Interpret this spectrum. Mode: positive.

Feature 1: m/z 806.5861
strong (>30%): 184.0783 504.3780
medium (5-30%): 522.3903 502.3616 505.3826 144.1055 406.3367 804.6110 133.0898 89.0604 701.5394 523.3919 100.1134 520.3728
The ion is C50H80NO7+. This scan alone may not settle the call. tR 10.5 min.

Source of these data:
Organism or sample type: Taonia atomaria
Mass spectrometer: LCMS-qTOF
Preparation in this study: Algal surface extracted for 5 s in methanol; analysed by LC-qTOF mass spectrometry.
Study design: Surface metabolites of the brown alga Taonia atomaria were extracted by a brief methanol dip as part of the EMBRC-France EMPREINTES project.
Material: algal surface extract
Extract: methanol, 5 s surface dip
Study: Taonia atomaria EMPREINTES project
